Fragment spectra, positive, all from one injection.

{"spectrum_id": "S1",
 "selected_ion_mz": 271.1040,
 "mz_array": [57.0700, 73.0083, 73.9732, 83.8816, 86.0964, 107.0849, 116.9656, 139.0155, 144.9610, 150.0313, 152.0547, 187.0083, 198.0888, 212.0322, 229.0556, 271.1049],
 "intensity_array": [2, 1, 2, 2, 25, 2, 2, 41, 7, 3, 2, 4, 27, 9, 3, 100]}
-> Low-mass fragments fit 86.0964 C5H12N+. Tentative formulas, best first: C8H20N2O6P+ 0.19. It comes off at 130 s.

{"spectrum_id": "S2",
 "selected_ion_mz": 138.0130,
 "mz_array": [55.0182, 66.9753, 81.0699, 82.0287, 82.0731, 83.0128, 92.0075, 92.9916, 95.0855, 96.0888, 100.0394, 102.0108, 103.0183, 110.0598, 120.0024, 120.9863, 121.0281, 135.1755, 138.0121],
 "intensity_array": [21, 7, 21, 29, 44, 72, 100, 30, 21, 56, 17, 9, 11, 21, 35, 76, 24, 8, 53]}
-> Neutral losses: NH3 to 120.9863, H2O to 120.0024, CH3NO to 92.9916, CH2O2 to 92.0075. It comes off at 130 s.

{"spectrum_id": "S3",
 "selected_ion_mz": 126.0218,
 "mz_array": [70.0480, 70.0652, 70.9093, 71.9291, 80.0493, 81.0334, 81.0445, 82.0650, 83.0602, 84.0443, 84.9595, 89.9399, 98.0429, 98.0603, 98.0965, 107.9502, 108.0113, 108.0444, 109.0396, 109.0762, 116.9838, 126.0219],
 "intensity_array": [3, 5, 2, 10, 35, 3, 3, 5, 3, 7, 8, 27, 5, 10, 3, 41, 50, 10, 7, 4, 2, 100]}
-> Likely Taurine, NCCS(=O)(=O)O (C2H7NO3S, [M+H]+). It comes off at 130 s.

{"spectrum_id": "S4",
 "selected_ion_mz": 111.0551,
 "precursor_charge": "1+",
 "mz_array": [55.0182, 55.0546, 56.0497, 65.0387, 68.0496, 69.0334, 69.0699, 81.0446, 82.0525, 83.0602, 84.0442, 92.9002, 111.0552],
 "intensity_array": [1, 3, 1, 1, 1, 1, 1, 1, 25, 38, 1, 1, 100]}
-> Likely Imidazole-4-acetaldehyde, O=CCc1c[nH]cn1 (C5H6N2O, [M+H]+). It comes off at 130 s.
Possible structures for C5H6N2O [M+H]+ (probability): Imidazole-4-acetaldehyde, O=CCc1c[nH]cn1 (74%); not listed (26%)
Peak formulas, by exact mass: m/z 111.0552 C5H7N2O+ precursor; m/z 83.0602 C4H7N2+ loss of CO; m/z 55.0546 C4H7+ loss of CN2O

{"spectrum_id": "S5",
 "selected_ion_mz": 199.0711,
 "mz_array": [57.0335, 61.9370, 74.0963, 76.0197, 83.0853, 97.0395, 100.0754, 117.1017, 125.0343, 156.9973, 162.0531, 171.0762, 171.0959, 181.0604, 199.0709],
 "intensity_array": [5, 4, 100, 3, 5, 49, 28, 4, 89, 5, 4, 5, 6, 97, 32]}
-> Ion C8H11N2O4+, likely [M+H]+ of C8H10N2O4; structure open. It comes off at 131 s.
Possible structures for C8H10N2O4 [M+H]+ (probability): O=C(OCC(O)CO)c1cnccn1 (in silico) (11%); not listed (89%)
Peak formulas, by exact mass: m/z 199.0709 C8H11N2O4+ precursor; m/z 181.0604 C8H9N2O3+ loss of H2O; m/z 171.0762 C7H11N2O3+ loss of CO; m/z 125.0343 C5H5N2O2+ loss of C3H6O2; m/z 100.0754 C5H10NO+ loss of C3HNO3; m/z 97.0395 C4H5N2O+; m/z 83.0853 C6H11+; m/z 57.0335 C3H5O+

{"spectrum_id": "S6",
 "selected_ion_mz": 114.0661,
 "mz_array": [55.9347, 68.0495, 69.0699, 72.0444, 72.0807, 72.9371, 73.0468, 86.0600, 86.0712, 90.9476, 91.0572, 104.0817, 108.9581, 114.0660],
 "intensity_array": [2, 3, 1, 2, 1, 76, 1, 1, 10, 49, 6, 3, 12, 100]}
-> Composition C4H8N3O+; not identified further. This scan alone may not settle the call. Some main peaks are unassigned, so the spectrum may be mixed. It comes off at 132 s.

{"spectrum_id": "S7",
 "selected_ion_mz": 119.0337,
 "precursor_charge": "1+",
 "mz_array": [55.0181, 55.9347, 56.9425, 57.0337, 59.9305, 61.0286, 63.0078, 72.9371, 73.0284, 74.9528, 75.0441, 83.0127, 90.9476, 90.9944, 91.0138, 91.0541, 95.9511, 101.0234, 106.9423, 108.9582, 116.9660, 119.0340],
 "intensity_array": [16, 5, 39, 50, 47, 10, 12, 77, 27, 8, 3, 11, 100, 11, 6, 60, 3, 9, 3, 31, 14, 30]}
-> Ion C4H7O4+, likely [M+H]+ of C4H6O4; structure open. Some main peaks are unassigned, so the spectrum may be mixed. It comes off at 132 s.

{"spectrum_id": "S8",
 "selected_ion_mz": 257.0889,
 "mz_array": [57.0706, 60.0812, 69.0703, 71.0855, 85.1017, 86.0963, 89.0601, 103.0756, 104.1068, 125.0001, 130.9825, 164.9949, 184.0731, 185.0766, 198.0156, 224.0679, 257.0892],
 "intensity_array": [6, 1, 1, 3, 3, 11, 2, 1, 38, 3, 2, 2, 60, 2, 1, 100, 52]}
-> Tentative formulas, best first: C7H18N2O6P+ 0.72. Top candidate: [M+H]+ of C7H17N2O6P. Under C7H18N2O6P+: fragment formulas: 184.0731 C5H15NO4P+, 104.1068 C5H14NO+, 86.0963 C5H12N+, 57.0706 C4H9+. It comes off at 132 s.

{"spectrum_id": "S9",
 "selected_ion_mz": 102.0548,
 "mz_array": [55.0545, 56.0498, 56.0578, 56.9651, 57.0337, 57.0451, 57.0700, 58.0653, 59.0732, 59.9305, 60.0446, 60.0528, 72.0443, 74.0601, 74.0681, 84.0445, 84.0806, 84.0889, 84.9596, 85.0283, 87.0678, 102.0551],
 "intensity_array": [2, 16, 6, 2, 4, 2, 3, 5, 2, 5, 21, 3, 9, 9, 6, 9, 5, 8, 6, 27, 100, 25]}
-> Ion C4H8NO2+, likely [M+H]+ of C4H7NO2; structure open. It comes off at 132 s.

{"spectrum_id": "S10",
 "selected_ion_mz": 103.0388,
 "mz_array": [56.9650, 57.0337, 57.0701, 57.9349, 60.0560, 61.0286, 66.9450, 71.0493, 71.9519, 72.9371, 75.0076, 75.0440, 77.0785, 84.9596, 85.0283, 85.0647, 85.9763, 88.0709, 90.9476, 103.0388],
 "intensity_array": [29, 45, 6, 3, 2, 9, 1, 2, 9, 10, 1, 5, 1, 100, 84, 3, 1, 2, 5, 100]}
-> Ion C4H7O3+, likely [M+H]+ of C4H6O3; structure open. It comes off at 133 s.

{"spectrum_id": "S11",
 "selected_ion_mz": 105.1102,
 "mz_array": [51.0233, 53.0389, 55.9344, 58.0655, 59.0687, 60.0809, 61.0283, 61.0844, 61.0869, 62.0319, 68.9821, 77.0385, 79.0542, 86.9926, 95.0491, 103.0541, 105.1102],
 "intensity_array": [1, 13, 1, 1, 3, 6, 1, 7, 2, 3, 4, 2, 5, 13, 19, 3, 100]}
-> Best ion formula, uncertain: C5H14NO+. The selected precursor is its M+1 isotope peak. It comes off at 135 s.

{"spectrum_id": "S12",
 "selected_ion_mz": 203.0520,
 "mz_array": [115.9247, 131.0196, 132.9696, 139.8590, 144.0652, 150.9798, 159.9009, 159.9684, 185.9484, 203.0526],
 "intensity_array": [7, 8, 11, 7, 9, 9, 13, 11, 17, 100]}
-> Best ion formula, uncertain: C6H12NaO6+. This scan alone may not settle the call. It comes off at 136 s.

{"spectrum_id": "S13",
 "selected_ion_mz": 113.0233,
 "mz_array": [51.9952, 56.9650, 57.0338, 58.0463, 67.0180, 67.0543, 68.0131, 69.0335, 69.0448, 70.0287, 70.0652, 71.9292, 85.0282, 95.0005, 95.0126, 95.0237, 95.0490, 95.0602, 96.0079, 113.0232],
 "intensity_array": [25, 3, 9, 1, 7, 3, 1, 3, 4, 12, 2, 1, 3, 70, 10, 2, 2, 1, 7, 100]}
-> Best ion formula, uncertain: C5H5O3+. It comes off at 137 s.

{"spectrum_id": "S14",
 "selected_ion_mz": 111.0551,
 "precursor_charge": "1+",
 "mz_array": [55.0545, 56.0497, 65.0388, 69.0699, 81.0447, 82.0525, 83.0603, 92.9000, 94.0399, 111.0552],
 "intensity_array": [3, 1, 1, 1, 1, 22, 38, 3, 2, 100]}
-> Likely Imidazole-4-acetaldehyde, O=CCc1c[nH]cn1 (C5H6N2O, [M+H]+). It comes off at 137 s.
Possible structures for C5H6N2O [M+H]+ (probability): Imidazole-4-acetaldehyde, O=CCc1c[nH]cn1 (74%); not listed (26%)
Peak formulas, by exact mass: m/z 111.0552 C5H7N2O+ precursor; m/z 83.0603 C4H7N2+ loss of CO; m/z 55.0545 C4H7+ loss of CN2O

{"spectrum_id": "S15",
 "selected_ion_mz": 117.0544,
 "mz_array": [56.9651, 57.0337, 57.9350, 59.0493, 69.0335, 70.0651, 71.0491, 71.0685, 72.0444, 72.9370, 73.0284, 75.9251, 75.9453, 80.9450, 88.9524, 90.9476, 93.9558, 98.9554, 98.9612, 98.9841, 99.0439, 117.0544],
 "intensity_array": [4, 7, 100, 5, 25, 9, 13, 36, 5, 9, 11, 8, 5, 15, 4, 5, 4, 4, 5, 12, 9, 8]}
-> Ion C5H9O3+, likely [M+H]+ of C5H8O3; structure open. It comes off at 138 s.

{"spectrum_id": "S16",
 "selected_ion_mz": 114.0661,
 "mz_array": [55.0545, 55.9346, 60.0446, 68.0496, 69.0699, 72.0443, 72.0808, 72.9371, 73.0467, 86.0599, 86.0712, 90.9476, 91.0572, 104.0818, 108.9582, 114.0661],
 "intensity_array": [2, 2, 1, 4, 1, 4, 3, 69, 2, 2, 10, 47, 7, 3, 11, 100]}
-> Composition C4H8N3O+; not identified further. This scan alone may not settle the call. Some main peaks are unassigned, so the spectrum may be mixed. It comes off at 139 s.

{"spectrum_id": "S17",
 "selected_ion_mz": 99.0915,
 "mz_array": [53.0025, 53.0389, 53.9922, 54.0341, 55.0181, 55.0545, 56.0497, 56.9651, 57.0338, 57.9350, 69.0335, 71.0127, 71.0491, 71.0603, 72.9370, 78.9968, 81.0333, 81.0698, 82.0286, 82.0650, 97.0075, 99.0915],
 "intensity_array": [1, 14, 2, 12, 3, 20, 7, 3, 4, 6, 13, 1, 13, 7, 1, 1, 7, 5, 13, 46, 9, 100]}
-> Ion C5H11N2+, likely [M+H]+ of C5H10N2; structure open. It comes off at 139 s.
Peak formulas, by exact mass: m/z 99.0915 C5H11N2+ precursor; m/z 82.0650 C5H8N+ loss of NH3; m/z 71.0603 C3H7N2+ loss of C2H4; m/z 56.0497 C3H6N+ loss of C2H5N; m/z 55.0545 C4H7+ loss of CH4N2; m/z 54.0341 C3H4N+ loss of C2H7N; m/z 53.0389 C4H5+ loss of CH6N2

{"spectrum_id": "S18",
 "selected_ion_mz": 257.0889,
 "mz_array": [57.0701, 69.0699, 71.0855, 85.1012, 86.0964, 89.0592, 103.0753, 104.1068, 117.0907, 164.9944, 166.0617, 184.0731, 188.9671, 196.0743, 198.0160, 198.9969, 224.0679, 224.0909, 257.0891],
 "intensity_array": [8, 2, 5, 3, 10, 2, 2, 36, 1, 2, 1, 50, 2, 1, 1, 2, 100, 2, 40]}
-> Low-mass fragments fit 104.1068 C5H14NO+, 86.0964 C5H12N+, 71.0855 C5H11+, 57.0701 C4H9+. Tentative formulas, best first: C7H18N2O6P+ 0.13; C12H14N2NaO3+ 0.13. It comes off at 139 s.

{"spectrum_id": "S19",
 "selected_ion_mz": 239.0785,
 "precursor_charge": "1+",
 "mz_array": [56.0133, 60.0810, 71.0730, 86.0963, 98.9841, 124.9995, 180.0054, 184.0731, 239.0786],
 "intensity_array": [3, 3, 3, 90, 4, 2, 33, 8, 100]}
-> Neutral losses: C3H9N to 180.0054. Low-mass fragments fit 86.0963 C5H12N+. Tentative formulas, best first: C7H16N2O5P+ 0.12. It comes off at 140 s.

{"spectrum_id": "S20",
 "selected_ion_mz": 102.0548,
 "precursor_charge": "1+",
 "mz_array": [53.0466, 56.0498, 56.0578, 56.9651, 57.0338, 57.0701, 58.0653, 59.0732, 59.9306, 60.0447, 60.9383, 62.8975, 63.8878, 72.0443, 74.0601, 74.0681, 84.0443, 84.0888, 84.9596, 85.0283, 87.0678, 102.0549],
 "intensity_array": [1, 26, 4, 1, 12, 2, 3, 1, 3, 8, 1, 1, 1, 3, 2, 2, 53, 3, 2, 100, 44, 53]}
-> Ion C4H8NO2+, likely [M+H]+ of C4H7NO2; structure open. It comes off at 140 s.
Possible structures for C4H7NO2 [M+H]+ (probability): Acetoacetamide, CC(=O)CC(N)=O (17%); not listed (83%)
Peak formulas, by exact mass: m/z 102.0549 C4H8NO2+ precursor; m/z 85.0283 C4H5O2+ loss of NH3; m/z 84.0443 C4H6NO+ loss of H2O; m/z 60.0447 C2H6NO+ loss of C2H2O; m/z 57.0338 C3H5O+ loss of CH3NO; m/z 56.0498 C3H6N+ loss of CH2O2

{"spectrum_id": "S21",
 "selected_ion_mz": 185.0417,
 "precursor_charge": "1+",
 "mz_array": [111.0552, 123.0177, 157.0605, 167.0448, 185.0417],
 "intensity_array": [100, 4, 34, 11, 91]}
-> Best ion formula, uncertain: C6H10NaO5+. This scan alone may not settle the call. It comes off at 140 s.

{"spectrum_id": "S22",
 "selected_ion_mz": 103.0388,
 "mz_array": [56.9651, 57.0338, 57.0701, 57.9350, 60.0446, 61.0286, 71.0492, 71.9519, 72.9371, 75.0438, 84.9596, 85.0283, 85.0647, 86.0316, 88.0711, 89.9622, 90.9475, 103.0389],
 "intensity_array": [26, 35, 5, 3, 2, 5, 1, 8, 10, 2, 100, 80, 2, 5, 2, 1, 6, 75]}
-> Ion C4H7O3+, likely [M+H]+ of C4H6O3; structure open. It comes off at 140 s.

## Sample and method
Organism: Homo sapiens
Sample: method: LC-MS/MS positive, data-dependent MS2 setting IE2; material: serum
Title: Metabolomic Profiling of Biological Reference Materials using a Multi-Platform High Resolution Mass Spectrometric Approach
Keywords: Metabolomics, Biofluid
